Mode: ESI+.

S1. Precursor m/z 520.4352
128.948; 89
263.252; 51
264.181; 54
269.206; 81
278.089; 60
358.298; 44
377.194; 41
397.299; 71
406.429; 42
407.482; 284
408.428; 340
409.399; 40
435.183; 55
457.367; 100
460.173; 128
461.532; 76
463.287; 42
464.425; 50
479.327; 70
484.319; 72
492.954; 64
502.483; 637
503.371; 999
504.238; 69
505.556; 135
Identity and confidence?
Ion formula probably C32H58NO4+. A better scan would help confirm this. Some main peaks are unassigned, so the spectrum may be mixed. Observed at 40.9 min.

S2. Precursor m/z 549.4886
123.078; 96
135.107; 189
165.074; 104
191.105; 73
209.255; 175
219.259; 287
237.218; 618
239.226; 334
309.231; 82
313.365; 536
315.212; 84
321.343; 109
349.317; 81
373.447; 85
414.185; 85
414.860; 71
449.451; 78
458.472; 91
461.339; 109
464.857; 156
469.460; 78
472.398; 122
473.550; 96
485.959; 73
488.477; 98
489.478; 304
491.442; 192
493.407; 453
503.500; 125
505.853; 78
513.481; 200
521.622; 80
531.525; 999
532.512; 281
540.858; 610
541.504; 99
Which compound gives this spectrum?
The ion is C35H65O4+. A better scan would help confirm this. Some main peaks are unassigned, so the spectrum may be mixed. Observed at 41.5 min.

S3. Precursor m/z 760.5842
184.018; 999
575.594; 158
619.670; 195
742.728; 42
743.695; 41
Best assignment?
Ion formula probably C42H83NO8P+. A better scan would help confirm this. Observed at 41.6 min.

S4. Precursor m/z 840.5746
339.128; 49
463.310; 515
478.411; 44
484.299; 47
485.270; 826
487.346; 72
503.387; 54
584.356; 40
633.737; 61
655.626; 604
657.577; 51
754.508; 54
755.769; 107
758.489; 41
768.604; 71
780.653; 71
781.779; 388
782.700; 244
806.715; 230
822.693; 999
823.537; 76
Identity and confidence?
Ion formula probably C46H83NO10P+. A better scan would help confirm this. Observed at 41.7 min.

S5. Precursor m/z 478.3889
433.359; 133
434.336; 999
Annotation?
Ion formula probably C29H52NO4+. Observed at 40.8 min.

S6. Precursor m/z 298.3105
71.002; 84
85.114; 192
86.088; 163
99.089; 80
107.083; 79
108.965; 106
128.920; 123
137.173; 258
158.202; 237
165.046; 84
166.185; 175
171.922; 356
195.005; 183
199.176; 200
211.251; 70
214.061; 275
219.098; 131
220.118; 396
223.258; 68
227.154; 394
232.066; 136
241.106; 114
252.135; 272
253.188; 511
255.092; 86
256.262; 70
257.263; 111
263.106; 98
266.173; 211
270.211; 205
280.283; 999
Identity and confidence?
Ion formula probably C19H40NO+. Some main peaks are unassigned, so the spectrum may be mixed. Observed at 41.8 min.

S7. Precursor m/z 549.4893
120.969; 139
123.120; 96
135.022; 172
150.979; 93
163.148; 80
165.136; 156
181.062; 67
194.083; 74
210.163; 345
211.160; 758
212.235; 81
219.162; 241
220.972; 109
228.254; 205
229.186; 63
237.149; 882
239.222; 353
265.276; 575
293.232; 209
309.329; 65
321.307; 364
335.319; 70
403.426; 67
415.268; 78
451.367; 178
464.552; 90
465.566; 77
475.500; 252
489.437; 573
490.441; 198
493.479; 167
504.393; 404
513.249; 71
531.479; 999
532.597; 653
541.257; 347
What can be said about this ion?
The ion is C35H65O4+. A better scan would help confirm this. Some main peaks are unassigned, so the spectrum may be mixed. Observed at 40.5 min.

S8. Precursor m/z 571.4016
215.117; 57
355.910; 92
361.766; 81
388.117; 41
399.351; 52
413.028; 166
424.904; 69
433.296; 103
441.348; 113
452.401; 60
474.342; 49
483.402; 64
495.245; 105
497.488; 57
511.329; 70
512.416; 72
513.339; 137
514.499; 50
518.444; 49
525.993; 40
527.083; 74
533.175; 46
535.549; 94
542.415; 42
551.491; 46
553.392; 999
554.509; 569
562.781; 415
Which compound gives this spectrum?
Ion formula probably C35H56ClN2O2+. Observed at 41.4 min.

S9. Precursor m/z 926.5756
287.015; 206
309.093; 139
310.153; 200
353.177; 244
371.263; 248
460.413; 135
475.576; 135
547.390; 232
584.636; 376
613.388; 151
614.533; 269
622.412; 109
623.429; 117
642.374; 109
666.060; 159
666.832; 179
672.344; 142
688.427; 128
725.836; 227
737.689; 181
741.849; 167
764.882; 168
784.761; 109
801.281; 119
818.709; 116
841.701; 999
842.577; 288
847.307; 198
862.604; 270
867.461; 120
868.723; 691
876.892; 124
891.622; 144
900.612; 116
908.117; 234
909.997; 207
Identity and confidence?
Ion formula probably C49H85NO13P+. This ion alone may not settle the call. Some main peaks are unassigned, so the spectrum may be mixed. Observed at 42.5 min.

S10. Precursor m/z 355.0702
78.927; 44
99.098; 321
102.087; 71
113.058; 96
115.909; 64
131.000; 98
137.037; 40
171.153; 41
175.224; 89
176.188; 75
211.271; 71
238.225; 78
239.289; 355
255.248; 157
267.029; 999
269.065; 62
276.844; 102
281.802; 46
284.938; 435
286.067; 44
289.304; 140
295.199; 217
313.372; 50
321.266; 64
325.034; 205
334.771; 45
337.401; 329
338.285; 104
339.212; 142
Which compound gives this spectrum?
Reads as siloxane background ion. A better scan would help confirm this. (p = 0.93). Observed at 40.4 min.

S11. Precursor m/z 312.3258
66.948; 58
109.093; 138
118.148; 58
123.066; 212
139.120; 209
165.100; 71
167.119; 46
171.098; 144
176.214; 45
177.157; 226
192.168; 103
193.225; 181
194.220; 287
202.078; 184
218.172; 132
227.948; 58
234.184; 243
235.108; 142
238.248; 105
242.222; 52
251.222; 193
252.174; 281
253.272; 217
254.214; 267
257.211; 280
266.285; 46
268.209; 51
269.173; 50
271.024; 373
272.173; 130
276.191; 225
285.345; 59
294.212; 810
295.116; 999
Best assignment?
Ion formula probably C20H42NO+. Some main peaks are unassigned, so the spectrum may be mixed. Observed at 40.9 min.

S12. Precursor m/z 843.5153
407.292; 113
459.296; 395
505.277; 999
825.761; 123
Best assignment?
Ion formula probably C46H77NaO10P+. A better scan would help confirm this. Observed at 40.5 min.

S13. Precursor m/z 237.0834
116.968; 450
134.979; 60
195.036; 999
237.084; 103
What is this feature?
Probably not a sample metabolite as such: calcium adduct ion, CaC8H21O3S+. (p = 0.93). Observed at 41.3 min.

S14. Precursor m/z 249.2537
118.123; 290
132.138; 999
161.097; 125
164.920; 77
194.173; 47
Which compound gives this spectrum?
By mass alone: 132.138 C7H18NO+, 118.123 C6H16NO+. Observed at 41.9 min.

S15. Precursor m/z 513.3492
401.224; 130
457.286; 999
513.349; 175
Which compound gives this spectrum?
Ion formula probably C32H50O3P+. (p = 0.72). Observed at 41.2 min.
Structure candidates for C32H49O3P [M+H]+, most likely first: CC(C)COp1oc2c(C(C)(C)C)cc(C(C)(C)C)cc2c2cc(C(C)(C)C)cc(C(C)(C)C)c2o1 0.12 | CCCCOp1oc2c(C(C)(C)C)cc(C(C)(C)C)cc2c2cc(C(C)(C)C)cc(C(C)(C)C)c2o1 (in silico) 0.08 | CC(C)COp1oc2c(CC(C)C)cc(CC(C)C)cc2c2cc(CC(C)C)cc(CC(C)C)c2o1 0.04 | none of these 0.76
Assigned peaks: m/z 401.224 C24H34O3P+ loss of C8H16 | m/z 457.286 C28H42O3P+ loss of C4H8 | m/z 513.349 C32H50O3P+ precursor

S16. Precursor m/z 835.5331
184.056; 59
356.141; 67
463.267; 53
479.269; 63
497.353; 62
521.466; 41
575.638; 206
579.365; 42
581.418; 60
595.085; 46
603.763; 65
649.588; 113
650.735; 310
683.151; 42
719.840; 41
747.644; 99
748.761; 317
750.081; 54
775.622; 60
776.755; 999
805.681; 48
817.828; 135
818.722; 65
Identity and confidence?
Ion formula probably C48H76NaO10+. Some main peaks are unassigned, so the spectrum may be mixed. Observed at 42.5 min.

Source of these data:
Sample origin: Homo sapiens
Instrument: LTQ Orbitrap Velos
Treatment: mock infection (no virus)
Time: 36 h
Material: primary lung fibroblasts
Method: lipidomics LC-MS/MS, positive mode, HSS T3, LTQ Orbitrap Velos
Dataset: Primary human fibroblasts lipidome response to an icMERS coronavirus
